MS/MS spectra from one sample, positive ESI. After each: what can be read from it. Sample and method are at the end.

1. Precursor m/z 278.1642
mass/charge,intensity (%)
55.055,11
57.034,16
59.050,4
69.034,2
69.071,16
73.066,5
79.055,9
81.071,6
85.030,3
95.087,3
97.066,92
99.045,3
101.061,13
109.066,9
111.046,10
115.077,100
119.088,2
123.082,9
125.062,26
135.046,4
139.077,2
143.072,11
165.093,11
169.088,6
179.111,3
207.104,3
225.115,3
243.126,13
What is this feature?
Neutral losses: H2O + NH3 to 243.126. Small ions: 81.071 C6H9+, 79.055 C6H7+, 69.071 C5H9+, 57.034 C3H5O+, 55.055 C4H7+. Formula: undetermined. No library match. Observed at 4.2 min.

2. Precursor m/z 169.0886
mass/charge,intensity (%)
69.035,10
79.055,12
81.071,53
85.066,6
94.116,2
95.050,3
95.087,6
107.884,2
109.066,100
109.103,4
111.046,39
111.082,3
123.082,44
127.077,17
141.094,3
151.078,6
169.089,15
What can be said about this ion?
Neutral losses: C2H2O to 127.077, CH2O2 to 123.082, C2H4O2 to 109.066. Small ions: 95.087 C7H11+, 85.066 C5H9O+, 81.071 C6H9+, 79.055 C6H7+, 69.035 C4H5O+. Formula: undetermined. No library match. Observed at 4.2 min.

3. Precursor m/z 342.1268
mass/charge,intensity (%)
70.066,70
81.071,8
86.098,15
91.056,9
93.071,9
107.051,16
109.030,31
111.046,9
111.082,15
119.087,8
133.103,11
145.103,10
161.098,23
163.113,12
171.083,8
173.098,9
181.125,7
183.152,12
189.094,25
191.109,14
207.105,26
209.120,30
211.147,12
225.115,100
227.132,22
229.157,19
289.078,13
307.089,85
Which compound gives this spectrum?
Neutral losses: H2O + NH3 to 307.089. Small ions: 93.071 C7H9+, 86.098 C5H12N+, 81.071 C6H9+, 70.066 C4H8N+. Often a marker: 86.098 (leucine or isoleucine immonium), 70.066 (proline immonium); isomers are possible. Candidate ion formulas, none certain: C18H20N3O2S+ (86% of fragment height). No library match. Observed at 4.2 min.

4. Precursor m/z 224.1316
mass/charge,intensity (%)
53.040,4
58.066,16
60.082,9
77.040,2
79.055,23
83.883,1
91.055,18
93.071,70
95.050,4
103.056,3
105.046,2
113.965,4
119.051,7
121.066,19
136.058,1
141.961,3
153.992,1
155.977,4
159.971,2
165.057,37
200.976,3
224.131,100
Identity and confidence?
Neutral losses: C3H9N to 165.057. Small ions: 60.082 C3H10N+, 58.066 C3H8N+. Formula: undetermined. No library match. Observed at 4.2 min.

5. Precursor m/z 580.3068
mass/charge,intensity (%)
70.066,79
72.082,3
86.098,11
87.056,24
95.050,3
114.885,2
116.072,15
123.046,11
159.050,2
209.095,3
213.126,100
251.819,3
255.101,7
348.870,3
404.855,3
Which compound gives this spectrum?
Small ions: 87.056 C3H7N2O+, 86.098 C5H12N+, 70.066 C4H8N+. Often a marker: 70.066 (proline immonium); isomers are possible. Formula: undetermined. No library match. Observed at 4.2 min.

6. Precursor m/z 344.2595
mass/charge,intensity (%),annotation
55.055,3,
69.071,6,C5H9+
70.066,2,
72.082,47,C4H10N+
86.098,100,C5H12N+
86.911,1,
111.046,1,
121.103,1,
174.023,1,
185.168,44,
199.183,5,
213.163,26,C16H21+
225.112,2,
227.179,3,
245.189,4,C17H25O+ (loss of C5H9NO)
What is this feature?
Best ion formula, uncertain: C22H34NO2+. The call may need more than this one scan. Confidence 0.70. Observed at 4.2 min.

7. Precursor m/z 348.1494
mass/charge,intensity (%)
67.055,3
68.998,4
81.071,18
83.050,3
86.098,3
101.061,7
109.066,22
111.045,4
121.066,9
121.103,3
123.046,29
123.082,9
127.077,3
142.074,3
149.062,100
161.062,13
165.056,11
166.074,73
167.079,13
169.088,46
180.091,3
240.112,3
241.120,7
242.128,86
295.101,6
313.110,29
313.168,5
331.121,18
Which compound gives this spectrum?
Neutral losses: NH3 to 331.121. Small ions: 81.071 C6H9+. Formula: undetermined. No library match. Observed at 4.2 min.

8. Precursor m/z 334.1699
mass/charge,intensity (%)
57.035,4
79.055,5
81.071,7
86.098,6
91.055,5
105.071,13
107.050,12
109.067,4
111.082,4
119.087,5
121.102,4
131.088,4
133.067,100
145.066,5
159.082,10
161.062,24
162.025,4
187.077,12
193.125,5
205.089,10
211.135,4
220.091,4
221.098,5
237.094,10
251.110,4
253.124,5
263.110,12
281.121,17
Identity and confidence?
The ion is C15H28NO5S+. A better scan would help confirm this. Observed at 4.2 min.

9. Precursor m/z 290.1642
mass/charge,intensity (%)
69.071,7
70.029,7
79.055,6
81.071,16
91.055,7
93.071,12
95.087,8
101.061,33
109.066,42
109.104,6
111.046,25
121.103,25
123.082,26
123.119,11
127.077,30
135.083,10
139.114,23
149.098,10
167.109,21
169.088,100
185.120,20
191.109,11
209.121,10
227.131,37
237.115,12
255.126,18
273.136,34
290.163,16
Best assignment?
Neutral losses: NH3 to 273.136, H2O + NH3 to 255.126. Small ions: 93.071 C7H9+, 91.055 C7H7+, 81.071 C6H9+, 79.055 C6H7+, 70.029 C3H4NO+, 69.071 C5H9+. Formula: undetermined. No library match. Observed at 4.2 min.

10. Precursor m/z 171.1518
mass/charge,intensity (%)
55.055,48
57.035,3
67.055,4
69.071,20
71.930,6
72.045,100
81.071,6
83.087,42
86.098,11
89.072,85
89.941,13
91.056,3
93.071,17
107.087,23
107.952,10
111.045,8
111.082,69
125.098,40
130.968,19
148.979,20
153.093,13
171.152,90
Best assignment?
Small ions: 89.072 C3H9N2O+, 86.098 C5H12N+, 83.087 C6H11+, 81.071 C6H9+, 72.045 C3H6NO+, 69.071 C5H9+, 55.055 C4H7+. Formula: undetermined. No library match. Observed at 4.2 min.

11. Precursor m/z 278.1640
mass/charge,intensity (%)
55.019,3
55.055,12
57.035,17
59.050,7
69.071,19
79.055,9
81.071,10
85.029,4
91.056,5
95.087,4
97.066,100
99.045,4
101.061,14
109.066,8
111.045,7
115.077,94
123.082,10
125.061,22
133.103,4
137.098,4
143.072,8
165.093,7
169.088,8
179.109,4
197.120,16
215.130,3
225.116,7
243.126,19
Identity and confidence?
Neutral losses: H2O + NH3 to 243.126. Small ions: 81.071 C6H9+, 79.055 C6H7+, 69.071 C5H9+, 59.050 C3H7O+, 57.035 C3H5O+, 55.055 C4H7+. Formula: undetermined. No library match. Observed at 4.2 min.

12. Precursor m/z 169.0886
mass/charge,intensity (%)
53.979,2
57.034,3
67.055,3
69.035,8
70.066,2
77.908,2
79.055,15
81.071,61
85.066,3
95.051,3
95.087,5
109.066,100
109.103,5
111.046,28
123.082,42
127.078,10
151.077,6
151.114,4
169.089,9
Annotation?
Neutral losses: C2H2O to 127.078, CH2O2 to 123.082, C2H4O2 to 109.066. Small ions: 81.071 C6H9+, 79.055 C6H7+, 69.035 C4H5O+. Formula: undetermined. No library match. Observed at 4.2 min.

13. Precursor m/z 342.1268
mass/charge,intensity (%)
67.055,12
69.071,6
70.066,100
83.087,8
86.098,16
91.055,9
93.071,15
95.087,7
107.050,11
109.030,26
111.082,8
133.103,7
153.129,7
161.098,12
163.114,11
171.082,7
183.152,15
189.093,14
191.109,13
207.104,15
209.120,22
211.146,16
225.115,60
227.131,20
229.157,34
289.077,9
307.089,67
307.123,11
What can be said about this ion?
Neutral losses: H2O + NH3 to 307.089. Candidate ion formulas, none certain: C18H20N3O2S+ (88% of fragment height). Top candidate: [M+H]+ of C18H19N3O2S. If C18H20N3O2S+: assigned ions: 307.089 C18H15N2OS+, 107.050 C7H7O+, 95.087 C7H11+, 93.071 C7H9+, 91.055 C7H7+, 86.098 C5H12N+, 83.087 C6H11+, 70.066 C4H8N+, 69.071 C5H9+, 67.055 C5H7+. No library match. Observed at 4.2 min.

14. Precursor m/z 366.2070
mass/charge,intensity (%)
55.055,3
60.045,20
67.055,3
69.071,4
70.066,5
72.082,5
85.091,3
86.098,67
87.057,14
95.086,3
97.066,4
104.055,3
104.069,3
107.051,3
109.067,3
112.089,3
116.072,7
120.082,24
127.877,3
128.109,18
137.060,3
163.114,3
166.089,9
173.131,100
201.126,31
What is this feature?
Small ions: 86.098 C5H12N+, 60.045 C2H6NO+. Often a marker: 86.098 (leucine or isoleucine immonium); isomers are possible. Formula: undetermined. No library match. Observed at 4.2 min.

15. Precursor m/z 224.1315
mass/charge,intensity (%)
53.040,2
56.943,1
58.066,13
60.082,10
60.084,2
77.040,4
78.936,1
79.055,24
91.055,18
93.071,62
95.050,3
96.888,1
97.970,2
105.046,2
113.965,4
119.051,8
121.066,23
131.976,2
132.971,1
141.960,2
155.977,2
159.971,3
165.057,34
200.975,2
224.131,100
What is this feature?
Neutral losses: C3H9N to 165.057. Candidate ion formulas, none certain: C9H22NO3S+ (68% of fragment height). If C9H22NO3S+: peaks explained: 165.057 C6H13O3S+, 95.050 C6H7O+, 93.071 C7H9+, 91.055 C7H7+, 79.055 C6H7+, 77.040 C6H5+, 60.082 C3H10N+, 58.066 C3H8N+. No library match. Observed at 4.2 min.

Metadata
Sample origin: Mus musculus
Instrument: Q Exactive
Dataset: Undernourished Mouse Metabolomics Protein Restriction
